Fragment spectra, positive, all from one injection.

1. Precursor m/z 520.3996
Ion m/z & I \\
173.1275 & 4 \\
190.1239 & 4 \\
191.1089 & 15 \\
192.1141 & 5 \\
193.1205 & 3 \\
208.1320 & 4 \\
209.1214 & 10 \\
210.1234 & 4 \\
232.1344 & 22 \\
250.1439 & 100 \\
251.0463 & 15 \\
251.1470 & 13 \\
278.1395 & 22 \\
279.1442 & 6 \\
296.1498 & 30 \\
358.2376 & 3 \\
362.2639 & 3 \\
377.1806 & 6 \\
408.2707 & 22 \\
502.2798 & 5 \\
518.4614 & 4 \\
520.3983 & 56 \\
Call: Tentative composition C31H54NO5+. This scan alone may not settle the call. Eluted at 9.6 min.
Peak formulas, by exact mass: 520.3983 C31H54NO5+ (precursor) | 296.1498 C15H22NO5+ | 278.1395 C15H20NO4+ | 250.1439 C14H20NO3+ | 208.1320 C12H18NO2+

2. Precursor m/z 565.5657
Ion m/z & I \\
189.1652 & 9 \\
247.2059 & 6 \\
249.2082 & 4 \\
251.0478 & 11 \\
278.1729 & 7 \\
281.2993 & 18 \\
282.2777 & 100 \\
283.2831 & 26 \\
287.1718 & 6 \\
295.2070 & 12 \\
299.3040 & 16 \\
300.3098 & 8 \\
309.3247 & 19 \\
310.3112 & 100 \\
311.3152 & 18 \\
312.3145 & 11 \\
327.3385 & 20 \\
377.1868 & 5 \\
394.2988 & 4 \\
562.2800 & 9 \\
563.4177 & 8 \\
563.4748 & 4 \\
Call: Likely formula C36H72N2O2 ([M+H]+, ion C36H73N2O2+). Eluted at 9.6 min.
Chance of each structure for C36H72N2O2 [M+H]+: N-[2-(hexadecanoylamino)ethyl]octadecanamide, CCCCCCCCCCCCCCCCCC(=O)NCCNC(=O)CCCCCCCCCCCCCCC (0.20) | N-[4-(hexadecanoylamino)butyl]hexadecanamide, CCCCCCCCCCCCCCCC(=O)NCCCCNC(=O)CCCCCCCCCCCCCCC (0.10) | not listed (0.70)
Peak formulas, by exact mass: 310.3112 C20H40NO+ | 309.3247 C20H41N2+ | 299.3040 C18H39N2O+ | 282.2777 C18H36NO+ | 247.2059 C17H27O+

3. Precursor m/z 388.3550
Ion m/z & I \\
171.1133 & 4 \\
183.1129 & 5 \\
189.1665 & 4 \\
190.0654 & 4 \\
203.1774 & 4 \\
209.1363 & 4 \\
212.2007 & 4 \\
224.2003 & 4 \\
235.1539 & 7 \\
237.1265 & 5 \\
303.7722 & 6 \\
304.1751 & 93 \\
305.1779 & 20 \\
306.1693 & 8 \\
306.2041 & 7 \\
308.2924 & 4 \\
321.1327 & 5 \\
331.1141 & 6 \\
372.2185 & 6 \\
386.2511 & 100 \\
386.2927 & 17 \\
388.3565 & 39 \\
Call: Tentative composition C26H46NO+. This scan alone may not settle the call. Some main peaks are unassigned, so the spectrum may be mixed. Eluted at 9.7 min.

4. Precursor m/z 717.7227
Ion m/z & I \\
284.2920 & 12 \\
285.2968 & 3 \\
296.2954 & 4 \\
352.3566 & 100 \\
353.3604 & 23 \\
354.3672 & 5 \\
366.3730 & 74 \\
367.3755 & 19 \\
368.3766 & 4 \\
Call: Tentative formulas, best first: C47H93N2O2+, score 0.48. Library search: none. Eluted at 9.7 min.

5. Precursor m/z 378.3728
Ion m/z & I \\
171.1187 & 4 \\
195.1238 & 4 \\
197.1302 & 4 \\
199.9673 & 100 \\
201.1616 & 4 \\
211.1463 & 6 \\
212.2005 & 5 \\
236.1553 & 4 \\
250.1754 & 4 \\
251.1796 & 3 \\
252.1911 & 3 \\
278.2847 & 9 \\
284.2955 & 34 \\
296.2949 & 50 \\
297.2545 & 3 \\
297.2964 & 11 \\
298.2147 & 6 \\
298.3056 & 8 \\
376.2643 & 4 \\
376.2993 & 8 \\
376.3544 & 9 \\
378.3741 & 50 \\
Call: Tentative composition C25H48NO+. Eluted at 9.8 min.

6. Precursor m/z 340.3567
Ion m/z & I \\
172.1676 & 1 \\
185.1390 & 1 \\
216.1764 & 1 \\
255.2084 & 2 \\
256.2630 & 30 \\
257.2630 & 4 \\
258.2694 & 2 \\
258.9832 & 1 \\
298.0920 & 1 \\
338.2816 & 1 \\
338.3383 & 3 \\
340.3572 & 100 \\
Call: The ion is C22H46NO+. This scan alone may not settle the call. Eluted at 9.8 min.
Peak formulas, by exact mass: 340.3572 C22H46NO+ (precursor) | 256.2630 C16H34NO+ (loss of C6H12)

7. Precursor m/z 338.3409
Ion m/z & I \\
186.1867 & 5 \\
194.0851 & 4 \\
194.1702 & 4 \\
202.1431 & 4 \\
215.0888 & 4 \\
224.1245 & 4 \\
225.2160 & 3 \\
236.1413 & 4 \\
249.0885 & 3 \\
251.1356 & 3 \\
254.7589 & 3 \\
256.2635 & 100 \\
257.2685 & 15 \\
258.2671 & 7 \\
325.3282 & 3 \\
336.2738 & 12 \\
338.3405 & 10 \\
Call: Likely formula C22H43NO ([M+H]+, ion C22H44NO+). Eluted at 9.9 min.
Peak formulas, by exact mass: 338.3405 C22H44NO+ (precursor) | 256.2635 C16H34NO+ (loss of C6H10)

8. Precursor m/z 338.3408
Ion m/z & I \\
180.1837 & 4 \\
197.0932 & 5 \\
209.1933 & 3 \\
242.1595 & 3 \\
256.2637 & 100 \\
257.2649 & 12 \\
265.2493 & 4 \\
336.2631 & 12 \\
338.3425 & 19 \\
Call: [M+H]+ of C22H43NO; a weak lead is N-cyclohexylhexadecanamide, CCCCCCCCCCCCCCCC(=O)NC1CCCCC1 or something close to it. This scan alone may not settle the call. Eluted at 9.9 min.
Chance of each structure for C22H43NO [M+H]+: N-cyclohexylhexadecanamide, CCCCCCCCCCCCCCCC(=O)NC1CCCCC1 (0.67) | not listed (0.33)
Peak formulas, by exact mass: 338.3425 C22H44NO+ (precursor) | 256.2637 C16H34NO+ (loss of C6H10)

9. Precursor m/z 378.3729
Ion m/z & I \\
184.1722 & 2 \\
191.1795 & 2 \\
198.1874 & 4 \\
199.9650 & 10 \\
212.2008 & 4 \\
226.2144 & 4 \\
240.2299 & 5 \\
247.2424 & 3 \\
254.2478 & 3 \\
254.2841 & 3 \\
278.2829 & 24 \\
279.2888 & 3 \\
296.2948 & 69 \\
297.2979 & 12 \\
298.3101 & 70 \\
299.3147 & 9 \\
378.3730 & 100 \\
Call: Tentative composition C25H48NO+. Eluted at 9.9 min.
Chance of each structure for C25H47NO [M+H]+: N-cyclohexyl-N-methyloctadec-9-enamide, CCCCCCCCC=CCCCCCCCC(=O)N(C)C1CCCCC1 (0.13) | not listed (0.87)
Peak formulas, by exact mass: 378.3730 C25H48NO+ (precursor) | 298.3101 C19H40NO+ (loss of C6H8) | 296.2948 C19H38NO+ (loss of C6H10) | 278.2829 C19H36N+ | 247.2424 C18H31+ | 212.2008 C13H26NO+

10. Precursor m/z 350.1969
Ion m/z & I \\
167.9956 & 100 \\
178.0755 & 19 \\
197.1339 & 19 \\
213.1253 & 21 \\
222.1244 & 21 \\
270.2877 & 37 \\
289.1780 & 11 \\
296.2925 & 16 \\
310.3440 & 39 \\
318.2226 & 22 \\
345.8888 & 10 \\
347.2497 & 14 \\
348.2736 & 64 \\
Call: The ion is C20H32NS2+. This scan alone may not settle the call. Some main peaks are unassigned, so the spectrum may be mixed. Eluted at 9.9 min.

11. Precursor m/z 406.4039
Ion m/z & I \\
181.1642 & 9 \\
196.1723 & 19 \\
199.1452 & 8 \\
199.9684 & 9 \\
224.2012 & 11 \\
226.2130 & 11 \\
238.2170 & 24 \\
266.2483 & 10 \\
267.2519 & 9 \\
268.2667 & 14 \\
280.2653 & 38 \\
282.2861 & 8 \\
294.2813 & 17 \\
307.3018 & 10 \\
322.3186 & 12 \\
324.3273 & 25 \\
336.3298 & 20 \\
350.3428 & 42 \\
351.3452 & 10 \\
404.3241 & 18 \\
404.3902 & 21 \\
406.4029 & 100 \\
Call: Tentative composition C27H52NO+. Eluted at 10.0 min.

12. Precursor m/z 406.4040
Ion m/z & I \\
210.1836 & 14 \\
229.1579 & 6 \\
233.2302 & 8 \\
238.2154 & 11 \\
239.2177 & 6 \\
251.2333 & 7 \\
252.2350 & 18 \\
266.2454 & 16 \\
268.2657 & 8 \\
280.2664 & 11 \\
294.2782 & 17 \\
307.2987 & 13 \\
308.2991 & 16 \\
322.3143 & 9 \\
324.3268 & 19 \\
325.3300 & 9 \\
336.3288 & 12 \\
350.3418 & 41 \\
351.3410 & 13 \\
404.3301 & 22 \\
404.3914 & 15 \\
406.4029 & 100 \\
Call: Tentative composition C27H52NO+. Eluted at 10.0 min.

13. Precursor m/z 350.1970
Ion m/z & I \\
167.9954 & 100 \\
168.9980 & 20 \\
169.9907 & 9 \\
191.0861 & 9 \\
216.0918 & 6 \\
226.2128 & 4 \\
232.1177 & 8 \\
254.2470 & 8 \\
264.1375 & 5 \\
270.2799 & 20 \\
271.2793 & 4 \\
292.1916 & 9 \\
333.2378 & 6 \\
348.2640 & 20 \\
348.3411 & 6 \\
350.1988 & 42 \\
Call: Tentative composition C20H32NS2+. This scan alone may not settle the call. Some main peaks are unassigned, so the spectrum may be mixed. Eluted at 10.0 min.

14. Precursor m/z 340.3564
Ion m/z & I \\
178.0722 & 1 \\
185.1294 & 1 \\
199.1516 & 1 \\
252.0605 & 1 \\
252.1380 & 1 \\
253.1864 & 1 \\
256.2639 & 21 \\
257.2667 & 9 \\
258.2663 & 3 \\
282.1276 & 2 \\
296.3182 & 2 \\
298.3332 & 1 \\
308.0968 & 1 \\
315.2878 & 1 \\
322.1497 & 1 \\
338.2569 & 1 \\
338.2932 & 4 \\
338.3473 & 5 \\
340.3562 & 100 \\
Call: Tentative composition C22H46NO+. This scan alone may not settle the call. Eluted at 10.0 min.

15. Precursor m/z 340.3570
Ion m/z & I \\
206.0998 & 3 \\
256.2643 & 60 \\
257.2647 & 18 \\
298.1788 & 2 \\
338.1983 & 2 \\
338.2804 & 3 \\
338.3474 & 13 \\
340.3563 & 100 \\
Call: Tentative composition C22H46NO+. This scan alone may not settle the call. Eluted at 10.0 min.
Chance of each structure for C22H45NO [M+H]+: N-hexylhexadecanamide, CCCCCCCCCCCCCCCC(=O)NCCCCCC (0.12) | not listed (0.88)
Peak formulas, by exact mass: 340.3563 C22H46NO+ (precursor) | 256.2643 C16H34NO+ (loss of C6H12)

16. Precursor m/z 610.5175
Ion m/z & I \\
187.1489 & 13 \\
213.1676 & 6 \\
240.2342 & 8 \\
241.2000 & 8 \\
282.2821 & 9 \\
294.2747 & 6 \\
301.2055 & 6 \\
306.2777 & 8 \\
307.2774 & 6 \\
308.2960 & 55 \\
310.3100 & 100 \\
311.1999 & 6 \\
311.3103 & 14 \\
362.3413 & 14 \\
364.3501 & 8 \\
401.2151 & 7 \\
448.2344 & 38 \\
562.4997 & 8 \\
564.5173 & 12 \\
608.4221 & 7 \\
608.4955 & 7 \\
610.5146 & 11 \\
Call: Tentative composition C40H68NO3+. Eluted at 10.1 min.
Peak formulas, by exact mass: 610.5146 C40H68NO3+ (precursor) | 562.4997 C39H64NO+ (loss of CH4O2) | 362.3413 C24H44NO+ | 311.1999 C21H27O2+ | 310.3100 C20H40NO+ | 308.2960 C20H38NO+ | 306.2777 C20H36NO+ | 187.1489 C14H19+

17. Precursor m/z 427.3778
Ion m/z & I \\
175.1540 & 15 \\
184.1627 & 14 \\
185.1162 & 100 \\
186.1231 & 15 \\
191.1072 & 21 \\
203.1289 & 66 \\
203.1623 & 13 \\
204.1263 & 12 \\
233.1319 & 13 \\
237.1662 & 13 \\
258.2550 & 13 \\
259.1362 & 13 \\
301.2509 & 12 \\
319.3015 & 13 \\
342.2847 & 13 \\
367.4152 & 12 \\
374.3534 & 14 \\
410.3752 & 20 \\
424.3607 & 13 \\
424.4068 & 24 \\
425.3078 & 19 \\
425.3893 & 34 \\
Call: Likely formula C26H50O4 ([M+H]+, ion C26H51O4+). Eluted at 10.1 min.

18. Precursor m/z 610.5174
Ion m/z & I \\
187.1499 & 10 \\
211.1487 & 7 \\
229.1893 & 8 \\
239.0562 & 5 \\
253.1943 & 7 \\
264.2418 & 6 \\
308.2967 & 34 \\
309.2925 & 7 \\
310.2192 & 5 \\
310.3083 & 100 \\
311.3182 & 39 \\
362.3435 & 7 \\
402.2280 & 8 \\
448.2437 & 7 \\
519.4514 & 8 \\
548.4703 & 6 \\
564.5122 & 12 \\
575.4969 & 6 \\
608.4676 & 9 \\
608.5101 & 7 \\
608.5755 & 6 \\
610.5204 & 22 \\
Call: Tentative composition C40H68NO3+. Eluted at 10.1 min.

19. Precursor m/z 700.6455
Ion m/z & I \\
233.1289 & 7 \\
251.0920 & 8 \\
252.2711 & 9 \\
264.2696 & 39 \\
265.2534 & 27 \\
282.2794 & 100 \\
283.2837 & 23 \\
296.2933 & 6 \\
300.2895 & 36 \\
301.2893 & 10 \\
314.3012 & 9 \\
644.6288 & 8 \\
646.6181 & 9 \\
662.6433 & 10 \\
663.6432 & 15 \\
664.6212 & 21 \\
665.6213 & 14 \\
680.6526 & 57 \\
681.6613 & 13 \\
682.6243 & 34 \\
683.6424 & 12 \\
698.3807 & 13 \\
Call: Likely formula C42H85NO6 ([M+H]+, ion C42H86NO6+). Eluted at 10.1 min.
Peak formulas, by exact mass: 664.6212 C42H82NO4+ (loss of 2 H2O) | 301.2893 C22H37+ | 300.2895 C18H38NO2+ | 296.2933 C19H38NO+ | 282.2794 C18H36NO+ | 265.2534 C18H33O+ | 264.2696 C18H34N+

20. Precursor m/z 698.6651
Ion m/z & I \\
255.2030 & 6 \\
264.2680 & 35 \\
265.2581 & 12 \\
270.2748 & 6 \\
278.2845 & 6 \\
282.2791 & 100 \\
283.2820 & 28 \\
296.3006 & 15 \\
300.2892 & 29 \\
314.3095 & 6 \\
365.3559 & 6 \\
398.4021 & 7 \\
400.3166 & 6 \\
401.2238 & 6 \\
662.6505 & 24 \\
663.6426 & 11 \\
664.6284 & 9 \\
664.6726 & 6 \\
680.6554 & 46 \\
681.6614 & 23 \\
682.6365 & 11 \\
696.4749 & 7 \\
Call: Likely formula C43H87NO5 ([M+H]+, ion C43H88NO5+). Likely class: Sphingolipids. This scan alone may not settle the call. Eluted at 10.2 min.
Peak formulas, by exact mass: 682.6365 C42H84NO5+ (loss of CH4) | 680.6554 C43H86NO4+ (loss of H2O) | 300.2892 C18H38NO2+ | 282.2791 C18H36NO+ | 278.2845 C19H36N+ | 264.2680 C18H34N+

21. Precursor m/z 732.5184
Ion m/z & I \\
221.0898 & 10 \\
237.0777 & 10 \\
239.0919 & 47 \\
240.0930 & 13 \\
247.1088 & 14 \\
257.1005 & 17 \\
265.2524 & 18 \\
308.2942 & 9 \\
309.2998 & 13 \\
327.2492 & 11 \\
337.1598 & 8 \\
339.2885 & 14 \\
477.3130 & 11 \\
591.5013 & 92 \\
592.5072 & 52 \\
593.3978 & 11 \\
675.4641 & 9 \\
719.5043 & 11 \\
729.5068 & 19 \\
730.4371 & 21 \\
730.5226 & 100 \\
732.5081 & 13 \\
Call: Tentative composition C39H75NO9P+. This scan alone may not settle the call. Eluted at 10.3 min.

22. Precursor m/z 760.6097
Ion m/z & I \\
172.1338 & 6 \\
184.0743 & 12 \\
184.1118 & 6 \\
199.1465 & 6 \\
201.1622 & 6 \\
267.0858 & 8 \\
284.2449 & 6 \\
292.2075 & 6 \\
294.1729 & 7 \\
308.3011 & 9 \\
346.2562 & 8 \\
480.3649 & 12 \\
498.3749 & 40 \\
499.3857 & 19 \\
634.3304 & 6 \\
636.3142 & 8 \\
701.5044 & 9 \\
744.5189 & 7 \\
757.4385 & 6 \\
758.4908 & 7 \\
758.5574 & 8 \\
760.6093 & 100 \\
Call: Formula: undetermined. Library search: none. Eluted at 10.3 min.

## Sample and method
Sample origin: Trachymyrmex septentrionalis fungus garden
Acquired on: maXis
Material: fungus garden
Extract: dichloromethane/methanol
Method: C18 reversed phase, ESI, maXis Q-TOF
Title: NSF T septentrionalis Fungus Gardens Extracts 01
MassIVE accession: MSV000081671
